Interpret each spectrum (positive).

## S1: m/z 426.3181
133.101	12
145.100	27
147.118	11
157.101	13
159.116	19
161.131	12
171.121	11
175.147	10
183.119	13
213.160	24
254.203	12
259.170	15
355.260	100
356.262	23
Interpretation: Composition C24H44NO5+; not identified further. Eluted at 5.4 min.

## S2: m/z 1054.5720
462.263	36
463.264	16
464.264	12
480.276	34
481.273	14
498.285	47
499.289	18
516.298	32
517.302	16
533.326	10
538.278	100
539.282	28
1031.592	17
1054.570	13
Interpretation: Composition C52H90N2NaO14S2+; not identified further. The selected precursor is its M+1 isotope peak. Eluted at 4.8 min.

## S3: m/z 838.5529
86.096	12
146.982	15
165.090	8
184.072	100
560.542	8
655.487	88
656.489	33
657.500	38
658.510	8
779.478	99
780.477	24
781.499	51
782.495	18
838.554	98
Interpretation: Ion formula probably C46H81NO10P+. Likely class: Glycerophospholipids. This scan alone may not settle the call. Eluted at 8.1 min.
Fragment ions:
86.096: C5H12N+
165.090: C10H13O2+
184.072: C5H15NO4P+
657.500: C41H70O4P+ (C5H11NO6 lost)
780.477: C42H71NO10P+ (C4H10 lost)
781.499: C43H74O10P+ (C3H7N lost)
782.495: C42H73NO10P+ (C4H8 lost)
838.554: precursor

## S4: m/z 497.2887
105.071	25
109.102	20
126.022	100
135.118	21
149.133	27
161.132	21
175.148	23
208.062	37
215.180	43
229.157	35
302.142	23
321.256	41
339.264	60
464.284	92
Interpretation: Fragments with one fitting formula: 161.132 C12H17+, 149.133 C11H17+, 105.071 C8H9+. No confident formula. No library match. Eluted at 5.4 min.

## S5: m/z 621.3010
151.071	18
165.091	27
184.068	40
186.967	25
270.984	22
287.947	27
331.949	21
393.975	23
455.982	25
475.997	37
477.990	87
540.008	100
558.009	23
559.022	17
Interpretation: Composition C29H50O12P+; not identified further. This scan alone may not settle the call. Much of the strong signal is not assigned to this ion. Eluted at 6.7 min.

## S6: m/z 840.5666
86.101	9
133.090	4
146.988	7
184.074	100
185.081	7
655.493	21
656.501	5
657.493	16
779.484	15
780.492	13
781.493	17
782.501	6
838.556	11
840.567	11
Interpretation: Tentatively the lipid PC 38:5;O2 (C46H82NO10P, [M+H]+). This scan alone may not settle the call. Eluted at 8.0 min.
Fragment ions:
184.074: C5H15NO4P+
185.081: C9H13O4+
780.492: C43H73O10P+•
840.567: precursor

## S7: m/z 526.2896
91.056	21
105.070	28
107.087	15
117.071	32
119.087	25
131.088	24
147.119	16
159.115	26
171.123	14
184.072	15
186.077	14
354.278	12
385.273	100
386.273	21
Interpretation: Ion formula probably C27H45NO7P+. Likely class: Glycerophospholipids. Eluted at 6.3 min.
Fragment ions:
105.070: C8H9+
117.071: C9H9+
159.115: C12H15+
184.072: C5H15NO4P+
385.273: C25H37O3+ (C2H8NO4P lost)

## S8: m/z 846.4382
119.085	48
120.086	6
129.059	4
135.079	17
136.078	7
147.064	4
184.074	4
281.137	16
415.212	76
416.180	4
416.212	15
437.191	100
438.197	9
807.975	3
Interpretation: Ion formula probably C48H64NO12+. Another ion of the same compound would help confirm this. Eluted at 6.0 min.
Fragment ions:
119.085: C9H11+
135.079: C9H11O+
281.137: C15H21O5+
415.212: C24H31O6+
416.212: C16H34NO11+
437.191: C33H25O+

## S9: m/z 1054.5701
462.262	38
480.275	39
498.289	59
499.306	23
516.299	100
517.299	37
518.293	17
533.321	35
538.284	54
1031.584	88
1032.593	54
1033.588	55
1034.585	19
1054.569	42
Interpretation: Ion formula probably C52H90N2NaO14S2+. The selected precursor is its M+1 isotope peak. Eluted at 4.6 min.

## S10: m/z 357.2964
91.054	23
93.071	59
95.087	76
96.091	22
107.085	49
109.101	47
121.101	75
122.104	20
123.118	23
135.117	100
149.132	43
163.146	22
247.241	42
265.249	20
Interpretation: C21H41O4+; most likely C21H40O4 as [M+H]+. No structure assigned. Likely class: Glycerolipids. This scan alone may not settle the call. Eluted at 8.3 min.
Fragment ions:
91.054: C7H7+
107.085: C8H11+
109.101: C8H13+
121.101: C9H13+
135.117: C10H15+
149.132: C11H17+
247.241: C18H31+ (C3H10O4 lost)

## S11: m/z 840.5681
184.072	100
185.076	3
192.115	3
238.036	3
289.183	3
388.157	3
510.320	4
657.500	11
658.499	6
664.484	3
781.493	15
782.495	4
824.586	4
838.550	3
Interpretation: Tentatively the lipid PC 38:5;O2 (C46H82NO10P, [M+H]+). This scan alone may not settle the call. Eluted at 7.8 min.
Fragment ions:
184.072: C5H15NO4P+
657.500: C41H70O4P+ (C5H13NO6 lost)

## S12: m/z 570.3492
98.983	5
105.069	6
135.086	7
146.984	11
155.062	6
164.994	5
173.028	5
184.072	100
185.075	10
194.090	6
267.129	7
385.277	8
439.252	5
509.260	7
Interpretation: C30H53NO7P+; most likely C30H52NO7P as [M+H]+. No structure assigned. Likely class: Glycerophospholipids. Eluted at 6.7 min.
Fragment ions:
98.983: H4O4P+
105.069: C8H9+
146.984: C4H4O4P+
164.994: C4H6O5P+
184.072: C5H15NO4P+

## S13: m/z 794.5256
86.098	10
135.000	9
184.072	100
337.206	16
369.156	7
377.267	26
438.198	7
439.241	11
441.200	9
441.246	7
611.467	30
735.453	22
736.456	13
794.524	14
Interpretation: Tentatively the lipid PC 36:6;O (C44H76NO9P, [M+H]+). Eluted at 7.9 min.
Fragment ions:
184.072: C5H15NO4P+
377.267: C23H37O4+
441.200: C22H34O7P+
735.453: C41H68O9P+ (C3H9N lost)
736.456: C40H67NO9P+ (C4H10 lost)
794.524: precursor

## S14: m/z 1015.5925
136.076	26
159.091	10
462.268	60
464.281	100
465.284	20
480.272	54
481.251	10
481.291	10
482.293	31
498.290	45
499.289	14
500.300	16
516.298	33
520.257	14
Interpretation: Fragments with one fitting formula: 159.091 C10H11N2+, 136.076 C8H10NO+. No confident formula. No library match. Eluted at 5.2 min.

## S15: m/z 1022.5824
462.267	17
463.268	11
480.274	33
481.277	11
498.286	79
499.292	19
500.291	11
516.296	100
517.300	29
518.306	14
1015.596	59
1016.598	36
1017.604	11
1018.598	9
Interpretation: Ion formula probably C52H90N2NaO12S2+. The selected precursor is its M+1 isotope peak. Eluted at 4.5 min.

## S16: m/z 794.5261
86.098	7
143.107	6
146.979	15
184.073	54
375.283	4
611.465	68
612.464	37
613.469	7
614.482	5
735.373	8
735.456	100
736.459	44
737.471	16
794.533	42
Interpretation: Probably PC 34:3;O, C42H78NO9P, as [M+Na]+. This scan alone may not settle the call. Eluted at 8.0 min.
Fragment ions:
143.107: C8H15O2+
146.979: C3HNO6+•
735.456: C39H69NaO9P+ (C3H9N lost)
737.471: C39H71NaO9P+ (C3H7N lost)
794.533: precursor

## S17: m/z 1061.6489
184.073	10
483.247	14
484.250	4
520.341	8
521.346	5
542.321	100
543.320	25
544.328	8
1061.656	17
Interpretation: Ion formula probably C52H100N2NaO14P2+. Much of the strong signal is not assigned to this ion. Eluted at 6.3 min.

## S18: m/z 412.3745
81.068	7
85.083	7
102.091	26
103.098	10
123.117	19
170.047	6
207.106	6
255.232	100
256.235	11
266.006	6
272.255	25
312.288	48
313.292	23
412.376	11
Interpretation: C25H50NO3+; most likely C25H49NO3 as [M+H]+. No structure assigned. Likely class: Fatty Acyls. This scan alone may not settle the call. Eluted at 6.9 min.
Chance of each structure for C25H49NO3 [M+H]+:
CCCCCCCCCCCCCC(=O)OCCN1C(C)(C)CC(O)CC1(C)C (in silico) (0.18)
none of these (0.82)
Fragment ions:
102.091: C5H12NO+
123.117: C9H15+
255.232: C16H31O2+ (C9H19NO lost)
312.288: C19H38NO2+ (C6H12O lost)
412.376: precursor

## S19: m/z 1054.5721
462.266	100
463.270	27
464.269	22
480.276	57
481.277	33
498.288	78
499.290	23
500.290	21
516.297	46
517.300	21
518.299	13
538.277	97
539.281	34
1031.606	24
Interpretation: Composition C52H90N2NaO14S2+; not identified further. The selected precursor is its M+1 isotope peak. Eluted at 4.6 min.

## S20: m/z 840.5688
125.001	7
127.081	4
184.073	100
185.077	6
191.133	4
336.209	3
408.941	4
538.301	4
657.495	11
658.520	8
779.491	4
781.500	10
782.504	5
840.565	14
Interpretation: Ion formula probably C46H83NO10P+. Eluted at 7.6 min.
Chance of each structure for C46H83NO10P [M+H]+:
CCCCCC=CCC1OC1CCCCCCCC(=O)OC(COC(=O)CCCCCCCCCCc1oc(CCC)c(C)c1C)COP(=O)(O)OCC[N+](C)(C)C (0.04)
CCCCCC=CCC1OC1CCCCCCCC(=O)OC(COC(=O)CCCCCCCCc1oc(CCCCC)c(C)c1C)COP(=O)(O)OCC[N+](C)(C)C (0.04)
CCCCCC=CCC1OC1CCCCCCCC(=O)OCC(COP(=O)(O)OCC[N+](C)(C)C)OC(=O)CCCCCCCCCCc1oc(CCC)c(C)c1C (0.04)
CCCCCC1OC1CC=CCCCCCCCC(=O)OCC(COP(=O)(O)OCC[N+](C)(C)C)OC(=O)CCCCCCCCCCc1oc(CCC)c(C)c1C (0.03)
none of these (0.85)
Fragment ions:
184.073: C5H15NO4P+
781.500: C43H74O10P+ (C3H9N lost)
840.565: precursor

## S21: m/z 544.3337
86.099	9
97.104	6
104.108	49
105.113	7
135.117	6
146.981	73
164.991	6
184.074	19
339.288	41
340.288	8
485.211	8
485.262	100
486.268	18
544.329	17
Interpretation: C26H52NNaO7P+; most likely C26H52NO7P as [M+Na]+. No structure assigned. Likely class: Glycerophospholipids. Eluted at 6.7 min.
Fragment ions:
135.117: C10H15+
146.981: C2H5NaO4P+
164.991: C2H7NaO5P+
485.262: C23H43NaO7P+ (C3H9N lost)

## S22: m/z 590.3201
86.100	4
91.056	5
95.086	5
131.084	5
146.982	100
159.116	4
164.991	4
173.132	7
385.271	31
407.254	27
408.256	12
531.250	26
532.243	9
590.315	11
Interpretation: Tentatively the lipid LPC 22:6 (C30H50NO7P, [M+Na]+). Eluted at 6.3 min.
Fragment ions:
95.086: C7H11+
131.084: C10H11+
146.982: C2H5NaO4P+
159.116: C12H15+
173.132: C13H17+
531.250: C27H41NaO7P+ (C3H9N lost)
532.243: C26H40NNaO7P+ (C4H10 lost)
590.315: precursor

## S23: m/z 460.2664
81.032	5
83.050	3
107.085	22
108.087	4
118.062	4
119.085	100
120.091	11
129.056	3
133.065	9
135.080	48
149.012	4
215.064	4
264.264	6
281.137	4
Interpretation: Ion formula probably C26H38NO6+. This scan alone may not settle the call. Eluted at 6.0 min.
Fragment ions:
107.085: C8H11+
119.085: C9H11+
133.065: C9H9O+
135.080: C9H11O+

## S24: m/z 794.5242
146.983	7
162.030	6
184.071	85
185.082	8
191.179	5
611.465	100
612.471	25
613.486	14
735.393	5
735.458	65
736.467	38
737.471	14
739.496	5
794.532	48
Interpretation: Probably PC 34:3;O, C42H78NO9P, as [M+Na]+. This scan alone may not settle the call. Eluted at 8.1 min.
Fragment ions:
146.983: C4H4O4P+
191.179: C14H23+
735.458: C39H69NaO9P+ (C3H9N lost)
736.467: C39H70NaO9P+•
794.532: precursor

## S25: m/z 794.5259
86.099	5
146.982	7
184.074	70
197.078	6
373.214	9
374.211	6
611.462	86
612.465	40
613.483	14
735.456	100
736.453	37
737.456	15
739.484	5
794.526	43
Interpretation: Probably PC 34:3;O, C42H78NO9P, as [M+Na]+. Eluted at 8.2 min.
Fragment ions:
146.982: C2H5NaO4P+
197.078: C8H14NaO4+
374.211: C25H28NO2+
735.456: C39H69NaO9P+ (C3H9N lost)
736.453: C38H68NNaO9P+ (C4H10 lost)
794.526: precursor

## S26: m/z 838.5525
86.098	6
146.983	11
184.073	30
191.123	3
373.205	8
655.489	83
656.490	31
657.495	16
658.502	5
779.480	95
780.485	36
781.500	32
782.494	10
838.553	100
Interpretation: Ion formula probably C46H81NO10P+. This scan alone may not settle the call. Eluted at 8.2 min.
Fragment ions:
146.983: C4H4O4P+
184.073: C5H15NO4P+
779.480: C43H72O10P+ (C3H9N lost)
781.500: C43H74O10P+ (C3H7N lost)
782.494: C42H73NO10P+ (C4H8 lost)
838.553: precursor

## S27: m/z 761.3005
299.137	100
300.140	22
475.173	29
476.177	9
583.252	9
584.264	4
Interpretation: Tentatively Bilirubin glucuronide, C=CC1=C(C)C(=Cc2[nH]c(Cc3[nH]c(C=C4NC(=O)C(C)=C4C=C)c(C)c3CCC(=O)O)c(CCC(=O)OC3OC(C(=O)O)C(O)C(O)C3O)c2C)NC1=O or a related isomer (C39H44N4O12, [M+H]+). Likely class: Tetrapyrroles and derivatives. Eluted at 5.7 min.
Chance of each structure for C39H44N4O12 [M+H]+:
Bilirubin glucuronide, C=CC1=C(C)C(=Cc2[nH]c(Cc3[nH]c(C=C4NC(=O)C(C)=C4C=C)c(C)c3CCC(=O)O)c(CCC(=O)OC3OC(C(=O)O)C(O)C(O)C3O)c2C)NC1=O (0.23)
mono(glucosyluronic acid)bilirubin, C=CC1=C(C)C(=Cc2[nH]c(Cc3[nH]c(C=C4NC(=O)C(C)=C4C=C)c(C)c3CCC(=O)OC3OC(C(=O)O)C(O)C(O)C3O)c(CCC(=O)O)c2C)NC1=O (0.21)
C=CC1=C(C)C(=Cc2[nH]c(Cc3[nH]c(C=C4NC(=O)C(C)=C4C=C)c(C)c3CCC(=O)O)c(CCC(=O)OC3C(O)C(O)OC(C(=O)O)C3O)c2C)NC1=O (0.03)
C=CC1=C(C)C(=Cc2[nH]c(Cc3[nH]c(C=C4NC(=O)C(C)=C4C=C)c(C)c3CCC(=O)O)c(CCC(=O)OC3C(O)OC(C(=O)O)C(O)C3O)c2C)NC1=O (0.03)
none of these (0.50)
Fragment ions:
299.137: C17H19N2O3+

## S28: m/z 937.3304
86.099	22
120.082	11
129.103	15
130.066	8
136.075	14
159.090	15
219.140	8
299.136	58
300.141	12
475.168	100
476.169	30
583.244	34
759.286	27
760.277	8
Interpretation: C45H53N4O18+; most likely C45H52N4O18 as [M+H]+. No structure assigned. Likely class: Tetrapyrroles and derivatives. Eluted at 5.2 min.
Chance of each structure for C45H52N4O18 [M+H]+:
Bilirubin diglucuronide, C=CC1=C(C)C(=Cc2[nH]c(Cc3[nH]c(C=C4NC(=O)C(C)=C4C=C)c(C)c3CCC(=O)OC3OC(C(=O)O)C(O)C(O)C3O)c(CCC(=O)OC3OC(C(=O)O)C(O)C(O)C3O)c2C)NC1=O (0.36)
none of these (0.64)
Fragment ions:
129.103: C6H13N2O+
130.066: C9H8N+
136.075: C8H10NO+

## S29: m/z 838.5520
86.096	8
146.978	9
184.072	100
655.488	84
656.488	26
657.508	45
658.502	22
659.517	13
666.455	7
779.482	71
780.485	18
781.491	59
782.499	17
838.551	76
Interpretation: Ion formula probably C46H81NO10P+. This scan alone may not settle the call. Eluted at 8.0 min.
Fragment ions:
86.096: C5H12N+
184.072: C5H15NO4P+
659.517: C41H72O4P+ (C5H9NO6 lost)
779.482: C43H72O10P+ (C3H9N lost)
781.491: C42H72NO10P+•
782.499: C42H73NO10P+ (C4H8 lost)
838.551: precursor

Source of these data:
Organism or sample type: Mus musculus
Instrument: maXis 4G
Sample metadata: material: gallbladder; treatment: vehicle; extract: methanol-water (7:3)
Data set: Bile acids gavage experiment
Repository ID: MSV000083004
